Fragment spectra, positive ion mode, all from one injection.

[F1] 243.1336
{"peak_list": [[226.163, 100.00], [84.081, 97.80, "C5H10N+"], [86.096, 67.87, "C5H12N+"], [98.096, 41.50, "C6H12N+"], [98.060, 30.05, "C5H8NO+"], [142.106, 29.59], [70.065, 27.49, "C4H8N+"], [84.045, 26.64, "C4H6NO+"], [85.084, 24.96], [141.102, 22.60, "C7H13N2O+"], [198.168, 22.14], [85.040, 19.37, "C3H5N2O+"], [114.111, 18.37], [87.100, 16.26], [112.075, 14.04, "C6H10NO+"], [69.070, 13.02, "C5H9+"], [113.107, 11.00, "C6H13N2+"], [113.079, 10.79], [86.043, 10.12], [126.055, 9.94, "C6H8NO2+"], [153.145, 8.79], [96.080, 8.36, "C6H10N+"], [113.035, 8.01, "C4H5N2O2+"], [98.103, 7.71], [72.081, 7.31, "C4H10N+"], [70.073, 6.85], [119.130, 6.83], [238.925, 6.17]]}
-> C11H19N2O4+; most likely C11H18N2O4 as [M+H]+. No structure assigned. The spectrum may be mixed. Elutes at 2.8 min. Collision energy 50.

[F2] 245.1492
{"peak_list": [[86.096, 100.00, "C5H12N+"], [69.070, 11.32, "C5H9+"], [132.102, 1.80], [56.049, 1.26], [112.112, 1.03], [70.065, 1.01]]}
-> C11H21N2O4+; most likely C11H20N2O4 as [M+H]+. No structure assigned. Class: Carboxylic acids and derivatives. The spectrum may be mixed. Elutes at 2.8 min. Collision energy 50.

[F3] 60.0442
{"peak_list": [[60.044, 100.00, "C2H6NO+ precursor"], [43.018, 46.00, "C2H3O+ loss of NH3"], [42.034, 4.03, "C2H4N+ loss of H2O"]]}
-> The ion is C2H6NO+. Class: Carboximidic acids and derivatives. Possibly formed in the source. Elutes at 2.8 min. Collision energy 50.

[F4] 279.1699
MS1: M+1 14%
{"peak_list": [[86.096, 100.00, "C5H12N+"], [120.081, 18.36, "C8H10N+"], [166.086, 5.38, "C9H12NO2+"]]}
-> [M+H]+ of C15H22N2O3; a weak lead is H-Leu-Phe-OH, CC(C)CC(N)C(=O)NC(Cc1ccccc1)C(=O)O or something close to it. Class: Carboxylic acids and derivatives. Elutes at 2.8 min. Collision energy 50.
Structure candidates for C15H22N2O3 [M+H]+, most likely first: 53% H-Leu-Phe-OH, CC(C)CC(N)C(=O)NC(Cc1ccccc1)C(=O)O; 6% H-Ile-Phe, CCC(C)C(N)C(=O)NC(Cc1ccccc1)C(=O)O; 41% not listed

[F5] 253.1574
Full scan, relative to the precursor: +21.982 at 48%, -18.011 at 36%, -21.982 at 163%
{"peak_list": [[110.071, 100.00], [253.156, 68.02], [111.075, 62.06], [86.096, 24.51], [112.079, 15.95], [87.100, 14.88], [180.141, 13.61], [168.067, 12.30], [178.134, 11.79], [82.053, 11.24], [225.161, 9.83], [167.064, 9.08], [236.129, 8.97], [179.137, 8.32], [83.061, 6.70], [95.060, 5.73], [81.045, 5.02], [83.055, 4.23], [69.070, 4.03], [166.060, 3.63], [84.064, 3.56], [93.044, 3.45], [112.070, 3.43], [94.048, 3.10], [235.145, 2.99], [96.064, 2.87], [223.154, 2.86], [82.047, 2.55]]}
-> Low-mass fragments fit 86.096 C5H12N+. Often a marker: 86.096 (leucine or isoleucine immonium); isomers are possible. Elutes at 2.8 min. Collision energy 50.

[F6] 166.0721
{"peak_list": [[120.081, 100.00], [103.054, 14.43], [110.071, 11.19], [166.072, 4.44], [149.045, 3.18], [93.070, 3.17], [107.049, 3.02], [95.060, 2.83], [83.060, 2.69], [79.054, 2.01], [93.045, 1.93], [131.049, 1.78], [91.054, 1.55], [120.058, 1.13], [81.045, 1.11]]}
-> Tentative composition C6H8N5O+. Some main peaks are unassigned, so the spectrum may be mixed. The spectrum may be mixed. Elutes at 2.8 min. Collision energy 50.

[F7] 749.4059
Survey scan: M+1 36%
{"peak_list": [[86.096, 100.00, "C5H12N+"], [120.081, 16.52, "C8H10N+"], [148.061, 14.16], [166.086, 11.85, "C9H12NO2+"], [84.044, 7.95, "C4H6NO+"], [130.050, 5.68, "C5H8NO3+"], [279.169, 5.52], [247.129, 5.36], [706.514, 3.65], [711.078, 3.50], [102.056, 3.16], [157.106, 3.00]]}
-> C36H57N6O11+; most likely C36H56N6O11 as [M+H]+. No structure assigned. Elutes at 2.8 min. Collision energy 50.

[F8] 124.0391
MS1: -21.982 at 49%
{"peak_list": [[124.039, 100.00, "C6H6NO2+ precursor"], [80.049, 13.73, "C5H6N+ loss of CO2"], [78.034, 8.26, "C5H4N+ loss of CH2O2"], [96.044, 5.25, "C5H6NO+ loss of CO"]]}
-> Likely nicotinic acid, O=C(O)c1cccnc1 (C6H5NO2, [M+H]+). Class: Pyridines and derivatives. Elutes at 2.8 min. Collision energy 50.
Structure candidates for C6H5NO2 [M+H]+, most likely first: 89% nicotinic acid, O=C(O)c1cccnc1; 11% not listed

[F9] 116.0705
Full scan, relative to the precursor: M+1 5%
{"peak_list": [[70.065, 100.00, "C4H8N+ pyrrolinium (proline/pyrrolidine immonium)"], [116.071, 21.50, "C5H10NO2+ precursor"]]}
-> Likely Proline, O=C(O)C1CCCN1 (C5H9NO2, [M+H]+). Class: Carboxylic acids and derivatives. This scan alone may not settle the call. Elutes at 2.8 min. Collision energy 50.
Structure candidates for C5H9NO2 [M+H]+, most likely first: 84% Proline, O=C(O)C1CCCN1; 16% not listed

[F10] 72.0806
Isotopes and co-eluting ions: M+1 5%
{"peak_list": [[55.054, 100.00, "C4H7+ loss of NH3"], [72.081, 88.23, "C4H10N+ precursor"], [57.057, 14.72], [53.039, 1.85]]}
-> The ion is C4H10N+. Possibly formed in the source. Elutes at 2.9 min. Collision energy 50.

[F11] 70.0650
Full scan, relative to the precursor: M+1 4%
{"peak_list": [[70.065, 100.00, "C4H8N+ precursor"], [43.054, 1.22, "C3H7+ loss of HCN"], [41.039, 0.73, "C3H5+ loss of CH3N"], [68.049, 0.65]]}
-> The ion is C4H8N+. Possibly formed in the source. Elutes at 2.9 min. Collision energy 50.

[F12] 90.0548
{"peak_list": [[44.049, 100.00, "C2H6N+ loss of CH2O2"], [90.055, 2.90, "C3H8NO2+ precursor"], [81.598, 1.96], [53.086, 1.96], [73.232, 1.81]]}
-> C3H8NO2+; most likely C3H7NO2 as [M+H]+. No structure assigned. This scan alone may not settle the call. Elutes at 2.9 min. Collision energy 50.
Structure candidates for C3H7NO2 [M+H]+, most likely first: 46% Alanine, CC(N)C(=O)O; 12% Sarcosine, CNCC(=O)O; 42% not listed

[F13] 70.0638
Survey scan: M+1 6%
{"peak_list": [[70.065, 100.00, "C4H8N+ precursor"], [68.049, 0.95], [43.054, 0.70, "C3H7+ loss of HCN"], [41.038, 0.58, "C3H5+ loss of CH3N"]]}
-> Tentative composition C4H8N+. Elutes at 2.9 min. Collision energy 50.

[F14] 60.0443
{"peak_list": [[60.044, 100.00, "C2H6NO+ precursor"], [43.018, 45.41, "C2H3O+ loss of NH3"], [42.034, 4.39, "C2H4N+ loss of H2O"], [49.003, 0.62]]}
-> The ion is C2H6NO+. Possibly formed in the source. Elutes at 2.9 min. Collision energy 50.

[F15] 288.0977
{"peak_list": [[146.060, 100.00, "C9H8NO+"], [132.044, 76.76, "C8H6NO+"], [145.077, 38.13], [173.071, 37.79, "C10H9N2O+"], [60.044, 25.24, "C2H6NO+"], [156.044, 21.41, "C10H6NO+"], [128.049, 19.78, "C9H6N+"], [97.040, 15.88, "C4H5N2O+"], [86.096, 15.38], [55.018, 15.00, "C3H3O+"], [185.072, 14.93], [158.059, 12.49, "C10H8NO+"], [85.040, 11.93, "C3H5N2O+"], [224.083, 11.16, "C13H10N3O+ loss of CH2O2 + H2O"], [212.081, 11.16, "C12H10N3O+ loss of C2H4O3"], [258.087, 10.89, "C13H12N3O3+ loss of CH2O"], [215.080, 10.68], [225.067, 9.66], [70.065, 9.03, "C4H8N+"], [104.050, 8.94, "C7H6N+"], [184.040, 8.89], [72.081, 8.60], [113.116, 8.04], [214.097, 7.28, "C12H12N3O+ loss of C2H2O3"], [102.091, 5.91]]}
-> C14H14N3O4+; most likely C14H13N3O4 as [M+H]+. No structure assigned. Elutes at 2.9 min. Collision energy 50.

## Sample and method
Organism: Escherichia coli
Instrument: Thermo Orbitrap Exploris 240
Strain: clinical isolate
Material: culture supernatant
Dose: 4x MIC
Time: 0 h
Data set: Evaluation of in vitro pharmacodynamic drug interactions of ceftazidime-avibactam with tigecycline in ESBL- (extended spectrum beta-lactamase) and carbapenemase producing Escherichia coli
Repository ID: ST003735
